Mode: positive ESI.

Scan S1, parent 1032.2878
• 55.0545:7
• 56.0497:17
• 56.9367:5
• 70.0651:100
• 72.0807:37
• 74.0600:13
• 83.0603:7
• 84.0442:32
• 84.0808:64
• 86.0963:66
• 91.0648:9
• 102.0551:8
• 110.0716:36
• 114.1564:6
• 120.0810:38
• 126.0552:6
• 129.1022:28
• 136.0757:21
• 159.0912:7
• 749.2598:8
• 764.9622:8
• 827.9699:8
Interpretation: Fragments with one fitting formula: 159.0912 C10H11N2+, 136.0757 C8H10NO+, 129.1022 C6H13N2O+, 126.0552 C6H8NO2+, 120.0810 C8H10N+, 102.0551 C4H8NO2+, 86.0963 C5H12N+, 84.0808 C5H10N+, 84.0442 C4H6NO+, 83.0603 C4H7N2+, 74.0600 C3H8NO+, 72.0807 C4H10N+, 70.0651 C4H8N+, 56.0497 C3H6N+, 55.0545 C4H7+. RT = 320 s

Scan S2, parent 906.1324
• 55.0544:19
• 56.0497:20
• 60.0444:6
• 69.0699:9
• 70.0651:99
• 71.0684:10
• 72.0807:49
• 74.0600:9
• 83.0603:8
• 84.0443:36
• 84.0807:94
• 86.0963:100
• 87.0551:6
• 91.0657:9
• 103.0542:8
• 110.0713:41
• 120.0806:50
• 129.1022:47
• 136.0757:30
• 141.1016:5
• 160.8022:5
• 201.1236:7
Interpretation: Fragments with one fitting formula: 136.0757 C8H10NO+, 129.1022 C6H13N2O+, 120.0806 C8H10N+, 110.0713 C5H8N3+, 103.0542 C8H7+, 87.0551 C3H7N2O+, 86.0963 C5H12N+, 84.0807 C5H10N+, 84.0443 C4H6NO+, 83.0603 C4H7N2+, 74.0600 C3H8NO+, 72.0807 C4H10N+, 70.0651 C4H8N+, 69.0699 C5H9+, 60.0444 C2H6NO+, 56.0497 C3H6N+, 55.0544 C4H7+. RT = 321 s

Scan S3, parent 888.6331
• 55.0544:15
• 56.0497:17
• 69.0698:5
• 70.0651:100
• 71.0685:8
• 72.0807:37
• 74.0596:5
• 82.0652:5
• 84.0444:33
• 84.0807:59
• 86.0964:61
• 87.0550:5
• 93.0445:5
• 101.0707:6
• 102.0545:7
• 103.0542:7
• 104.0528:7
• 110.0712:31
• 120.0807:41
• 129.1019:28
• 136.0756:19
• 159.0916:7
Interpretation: Fragments with one fitting formula: 159.0916 C10H11N2+, 136.0756 C8H10NO+, 129.1019 C6H13N2O+, 120.0807 C8H10N+, 110.0712 C5H8N3+, 103.0542 C8H7+, 102.0545 C4H8NO2+, 101.0707 C4H9N2O+, 93.0445 C5H5N2+, 87.0550 C3H7N2O+, 86.0964 C5H12N+, 84.0807 C5H10N+, 84.0444 C4H6NO+, 82.0652 C5H8N+, 72.0807 C4H10N+, 70.0651 C4H8N+, 69.0698 C5H9+, 56.0497 C3H6N+, 55.0544 C4H7+. RT = 320 s

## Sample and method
Sample origin: Mus musculus
Acquired on: Q Exactive
Genotype: Baat knockout
Extract: 70% methanol
Material: jejunum
Study: BAAT knockout mouse metabolome
MassIVE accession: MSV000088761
